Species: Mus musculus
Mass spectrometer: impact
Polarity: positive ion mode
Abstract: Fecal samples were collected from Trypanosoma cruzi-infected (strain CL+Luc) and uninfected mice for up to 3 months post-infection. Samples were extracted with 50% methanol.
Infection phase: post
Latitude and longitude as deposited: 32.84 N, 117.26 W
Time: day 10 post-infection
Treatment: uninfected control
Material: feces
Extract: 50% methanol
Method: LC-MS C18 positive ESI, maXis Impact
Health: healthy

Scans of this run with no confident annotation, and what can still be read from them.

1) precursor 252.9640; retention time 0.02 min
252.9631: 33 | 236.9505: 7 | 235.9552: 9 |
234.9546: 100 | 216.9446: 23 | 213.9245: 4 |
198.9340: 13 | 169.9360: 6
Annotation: Likely inorganic or metal-containing ion.

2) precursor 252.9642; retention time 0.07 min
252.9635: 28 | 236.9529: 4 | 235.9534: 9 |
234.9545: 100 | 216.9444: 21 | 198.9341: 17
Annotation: Likely inorganic or metal-containing ion.

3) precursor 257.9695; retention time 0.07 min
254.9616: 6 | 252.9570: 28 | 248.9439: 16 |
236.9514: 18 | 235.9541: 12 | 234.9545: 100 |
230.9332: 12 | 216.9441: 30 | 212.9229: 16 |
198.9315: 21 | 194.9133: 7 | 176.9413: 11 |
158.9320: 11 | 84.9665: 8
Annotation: Likely inorganic or metal-containing ion.

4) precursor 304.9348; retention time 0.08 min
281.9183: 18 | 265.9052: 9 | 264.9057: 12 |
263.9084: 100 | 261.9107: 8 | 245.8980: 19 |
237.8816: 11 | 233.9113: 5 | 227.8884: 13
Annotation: Likely inorganic or metal-containing ion.

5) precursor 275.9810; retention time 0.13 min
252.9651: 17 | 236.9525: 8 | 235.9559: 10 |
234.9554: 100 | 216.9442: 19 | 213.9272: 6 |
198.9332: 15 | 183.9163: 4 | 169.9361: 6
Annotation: Likely inorganic or metal-containing ion.

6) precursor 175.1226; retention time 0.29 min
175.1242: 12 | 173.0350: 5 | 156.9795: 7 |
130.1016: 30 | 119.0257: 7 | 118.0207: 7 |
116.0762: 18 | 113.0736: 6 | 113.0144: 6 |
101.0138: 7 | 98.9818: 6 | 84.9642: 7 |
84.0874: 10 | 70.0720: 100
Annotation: Losses from the precursor: CH3NO to 130.1016.

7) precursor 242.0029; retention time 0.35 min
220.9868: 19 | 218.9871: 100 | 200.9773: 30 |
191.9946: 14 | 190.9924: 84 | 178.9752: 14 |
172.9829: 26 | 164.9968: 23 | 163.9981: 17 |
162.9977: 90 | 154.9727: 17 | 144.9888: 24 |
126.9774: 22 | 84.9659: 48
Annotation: Likely inorganic or metal-containing ion.

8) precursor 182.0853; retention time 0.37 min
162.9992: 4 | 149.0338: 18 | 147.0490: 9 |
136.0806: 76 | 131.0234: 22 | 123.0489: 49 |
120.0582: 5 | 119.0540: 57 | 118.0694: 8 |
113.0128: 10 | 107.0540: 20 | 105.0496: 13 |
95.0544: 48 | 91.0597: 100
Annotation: Losses from the precursor: CH2O2 to 136.0806, C2H5NO2 to 107.0540.

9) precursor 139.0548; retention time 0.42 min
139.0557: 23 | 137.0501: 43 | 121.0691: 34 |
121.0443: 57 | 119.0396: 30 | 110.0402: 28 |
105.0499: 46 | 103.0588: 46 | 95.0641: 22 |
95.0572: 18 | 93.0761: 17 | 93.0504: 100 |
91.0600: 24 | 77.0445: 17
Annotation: Losses from the precursor: H2O to 121.0443, CO2 to 95.0641, CH2O2 to 93.0504.

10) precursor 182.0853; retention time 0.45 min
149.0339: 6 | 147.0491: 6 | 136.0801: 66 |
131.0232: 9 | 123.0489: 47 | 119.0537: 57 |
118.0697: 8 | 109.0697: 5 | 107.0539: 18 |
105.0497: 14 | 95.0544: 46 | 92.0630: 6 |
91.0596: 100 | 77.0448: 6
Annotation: Losses from the precursor: CH2O2 to 136.0801, C2H5NO2 to 107.0539.

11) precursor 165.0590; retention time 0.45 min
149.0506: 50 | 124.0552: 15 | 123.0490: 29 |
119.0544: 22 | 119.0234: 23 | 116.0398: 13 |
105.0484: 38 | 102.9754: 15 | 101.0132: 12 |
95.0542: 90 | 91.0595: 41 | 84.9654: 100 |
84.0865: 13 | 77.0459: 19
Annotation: Likely inorganic or metal-containing ion. A better scan would help confirm this.

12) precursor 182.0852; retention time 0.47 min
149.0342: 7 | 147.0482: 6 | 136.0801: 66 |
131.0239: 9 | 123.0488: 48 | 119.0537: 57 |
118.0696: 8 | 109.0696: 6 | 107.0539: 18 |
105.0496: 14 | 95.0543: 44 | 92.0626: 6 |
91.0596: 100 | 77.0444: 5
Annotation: Tentative formulas, best first: C6H16NO3S+ 0.87. If right, neutral C6H15NO3S, [M+H]+. Assuming C6H16NO3S+: main product ions: 147.0482 C6H11O2S+, 136.0801 C5H14NOS+, 123.0488 C4H11O2S+, 119.0537 C5H11OS+, 118.0696 C5H12NS+, 107.0539 C4H11OS+, 91.0596 C4H11S+. Losses from the precursor: CH2O2 to 136.0801, C2H5NO2 to 107.0539.

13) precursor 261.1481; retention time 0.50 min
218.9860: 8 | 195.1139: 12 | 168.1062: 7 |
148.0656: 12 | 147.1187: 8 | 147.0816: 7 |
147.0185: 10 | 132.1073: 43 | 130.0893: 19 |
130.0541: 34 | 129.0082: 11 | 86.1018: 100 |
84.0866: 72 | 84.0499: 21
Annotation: Ion formula probably C16H21O3+. The call may need more than this one scan. Much of the strong signal is not assigned to this ion.

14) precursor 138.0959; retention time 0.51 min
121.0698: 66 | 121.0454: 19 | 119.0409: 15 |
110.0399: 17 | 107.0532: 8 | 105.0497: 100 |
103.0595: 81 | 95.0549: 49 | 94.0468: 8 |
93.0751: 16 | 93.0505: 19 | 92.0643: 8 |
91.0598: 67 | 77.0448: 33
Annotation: Ion formula probably C5H16NOS+. Another ion of the same compound would help confirm this. Much of the strong signal is not assigned to this ion.

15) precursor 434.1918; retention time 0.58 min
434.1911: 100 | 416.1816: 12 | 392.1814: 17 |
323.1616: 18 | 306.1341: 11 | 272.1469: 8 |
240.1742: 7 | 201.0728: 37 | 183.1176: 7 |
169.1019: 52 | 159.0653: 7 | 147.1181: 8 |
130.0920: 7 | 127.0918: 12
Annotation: Ion C17H32N5O4S2+, likely [M+H]+ of C17H31N5O4S2; structure open. A better scan would help confirm this.
Peaks:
  147.1181 C11H15+
  159.0653 C7H11O4+
  169.1019 C13H13+
  183.1176 C14H15+
  306.1341 C12H24N3O2S2+
  323.1616 C12H27N4O2S2+
  392.1814 C15H30N5O3S2+ (C2H2O lost)
  416.1816 C17H30N5O3S2+ (H2O lost)
  434.1911 C17H32N5O4S2+ precursor

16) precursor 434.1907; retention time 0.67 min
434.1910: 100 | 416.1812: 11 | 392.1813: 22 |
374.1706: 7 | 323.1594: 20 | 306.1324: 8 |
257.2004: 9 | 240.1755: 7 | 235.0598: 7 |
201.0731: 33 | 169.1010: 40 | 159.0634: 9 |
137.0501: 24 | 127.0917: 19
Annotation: Ion C17H32N5O4S2+, likely [M+H]+ of C17H31N5O4S2; structure open. A better scan would help confirm this.
Peaks:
  169.1010 C13H13+
  201.0731 C13H13S+
  306.1324 C12H24N3O2S2+
  323.1594 C12H27N4O2S2+
  374.1706 C15H28N5O2S2+ (C2H4O2 lost)
  392.1813 C15H30N5O3S2+ (C2H2O lost)
  416.1812 C17H30N5O3S2+ (H2O lost)
  434.1910 C17H32N5O4S2+ precursor

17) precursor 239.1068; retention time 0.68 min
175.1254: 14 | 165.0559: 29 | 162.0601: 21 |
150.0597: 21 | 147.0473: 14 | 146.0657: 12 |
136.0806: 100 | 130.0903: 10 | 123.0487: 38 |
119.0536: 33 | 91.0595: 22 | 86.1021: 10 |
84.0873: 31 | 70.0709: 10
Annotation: Tentative formulas, best first: C8H19N2O4S+ 0.17.

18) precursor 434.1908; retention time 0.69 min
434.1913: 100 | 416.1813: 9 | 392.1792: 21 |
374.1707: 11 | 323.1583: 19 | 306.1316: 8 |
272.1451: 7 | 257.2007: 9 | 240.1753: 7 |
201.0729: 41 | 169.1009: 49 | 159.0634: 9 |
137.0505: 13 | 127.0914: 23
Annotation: Ion C17H32N5O4S2+, likely [M+H]+ of C17H31N5O4S2; structure open. Class: Carboxylic acids and derivatives.
Peaks:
  169.1009 C13H13+
  272.1451 C12H22N3O2S+
  374.1707 C15H28N5O2S2+ (C2H4O2 lost)
  392.1792 C15H30N5O3S2+ (C2H2O lost)
  416.1813 C17H30N5O3S2+ (H2O lost)
  434.1913 C17H32N5O4S2+ precursor

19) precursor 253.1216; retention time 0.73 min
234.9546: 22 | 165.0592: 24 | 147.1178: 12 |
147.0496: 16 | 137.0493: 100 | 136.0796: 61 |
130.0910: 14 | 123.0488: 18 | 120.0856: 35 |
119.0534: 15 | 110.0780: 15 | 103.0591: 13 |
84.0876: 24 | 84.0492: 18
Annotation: Ion formula probably C12H17N2O4+. The call may need more than this one scan. Much of the strong signal is not assigned to this ion.

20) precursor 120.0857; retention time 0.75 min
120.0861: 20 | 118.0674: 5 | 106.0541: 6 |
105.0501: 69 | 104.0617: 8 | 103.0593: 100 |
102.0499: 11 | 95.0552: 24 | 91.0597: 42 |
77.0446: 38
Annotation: Ion formula probably C5H14NS+. The call may need more than this one scan. Much of the strong signal is not assigned to this ion.

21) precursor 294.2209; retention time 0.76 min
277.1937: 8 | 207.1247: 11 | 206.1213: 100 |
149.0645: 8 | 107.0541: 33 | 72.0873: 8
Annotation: Tentative formulas, best first: C13H32N3O2S+ 0.54. If right, neutral C13H31N3O2S, [M+H]+. Assuming C13H32N3O2S+: peaks explained: 277.1937 C13H29N2O2S+, 206.1213 C9H20NO2S+, 149.0645 C6H13O2S+, 107.0541 C4H11OS+.

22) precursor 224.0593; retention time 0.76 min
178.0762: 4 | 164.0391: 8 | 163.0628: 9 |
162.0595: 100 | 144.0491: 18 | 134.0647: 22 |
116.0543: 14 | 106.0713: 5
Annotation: Ion formula probably C7H14NO5S+. Another ion of the same compound would help confirm this.
Peaks:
  116.0543 C5H10NS+
  134.0647 C5H12NOS+ (C2H2O4 lost)
  144.0491 C6H10NOS+ (CH4O4 lost)
  162.0595 C6H12NO2S+ (CH2O3 lost)
  164.0391 C5H10NO3S+ (C2H4O2 lost)

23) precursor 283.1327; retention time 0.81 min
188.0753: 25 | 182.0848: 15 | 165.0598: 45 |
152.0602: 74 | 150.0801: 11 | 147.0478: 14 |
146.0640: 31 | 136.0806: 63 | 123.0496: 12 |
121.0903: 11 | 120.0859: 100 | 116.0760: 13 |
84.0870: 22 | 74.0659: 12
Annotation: Ion formula probably C13H19N2O5+. Much of the strong signal is not assigned to this ion.

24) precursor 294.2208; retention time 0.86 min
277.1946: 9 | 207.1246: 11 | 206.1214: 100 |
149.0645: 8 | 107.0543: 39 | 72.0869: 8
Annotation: Ion formula probably C16H28N3O2+. A better scan would help confirm this. Much of the strong signal is not assigned to this ion.

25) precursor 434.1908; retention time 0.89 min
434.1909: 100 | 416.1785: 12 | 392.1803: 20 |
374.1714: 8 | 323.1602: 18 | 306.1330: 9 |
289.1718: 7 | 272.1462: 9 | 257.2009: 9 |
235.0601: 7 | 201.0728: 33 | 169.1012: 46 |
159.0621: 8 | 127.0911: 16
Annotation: Ion C17H32N5O4S2+, likely [M+H]+ of C17H31N5O4S2; structure open. Class: Carboxylic acids and derivatives.
Peaks:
  169.1012 C13H13+
  289.1718 C12H25N4O2S+
  306.1330 C12H24N3O2S2+
  323.1602 C12H27N4O2S2+
  374.1714 C15H28N5O2S2+ (C2H4O2 lost)
  392.1803 C15H30N5O3S2+ (C2H2O lost)
  416.1785 C17H30N5O3S2+ (H2O lost)
  434.1909 C17H32N5O4S2+ precursor

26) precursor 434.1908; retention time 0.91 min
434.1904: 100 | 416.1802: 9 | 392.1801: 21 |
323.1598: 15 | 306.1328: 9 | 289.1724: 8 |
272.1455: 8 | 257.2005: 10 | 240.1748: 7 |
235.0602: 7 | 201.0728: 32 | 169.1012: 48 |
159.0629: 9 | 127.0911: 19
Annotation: Ion C17H32N5O4S2+, likely [M+H]+ of C17H31N5O4S2; structure open. Class: Carboxylic acids and derivatives.
Peaks:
  169.1012 C13H13+
  272.1455 C12H22N3O2S+
  306.1328 C12H24N3O2S2+
  323.1598 C12H27N4O2S2+
  392.1801 C15H30N5O3S2+ (C2H2O lost)
  416.1802 C17H30N5O3S2+ (H2O lost)
  434.1904 C17H32N5O4S2+ precursor

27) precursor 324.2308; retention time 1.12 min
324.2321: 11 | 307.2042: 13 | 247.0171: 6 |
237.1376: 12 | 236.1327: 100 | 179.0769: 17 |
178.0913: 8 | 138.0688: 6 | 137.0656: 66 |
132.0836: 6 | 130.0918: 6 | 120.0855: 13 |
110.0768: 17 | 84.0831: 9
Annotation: Ion C17H30N3O3+, likely [M+H]+ of C17H29N3O3; structure open. Much of the strong signal is not assigned to this ion.

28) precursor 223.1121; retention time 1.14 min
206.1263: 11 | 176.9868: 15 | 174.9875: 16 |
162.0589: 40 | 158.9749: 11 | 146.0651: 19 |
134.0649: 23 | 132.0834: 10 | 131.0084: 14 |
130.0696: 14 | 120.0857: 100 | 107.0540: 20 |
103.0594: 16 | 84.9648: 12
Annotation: Tentative formulas, best first: C8H19N2O3S+ 0.17.

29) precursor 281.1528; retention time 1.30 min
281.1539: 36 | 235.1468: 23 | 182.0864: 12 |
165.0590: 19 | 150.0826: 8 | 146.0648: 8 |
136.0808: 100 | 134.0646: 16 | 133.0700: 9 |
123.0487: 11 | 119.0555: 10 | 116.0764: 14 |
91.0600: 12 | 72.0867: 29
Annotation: Ion formula probably C14H21N2O4+. Much of the strong signal is not assigned to this ion.
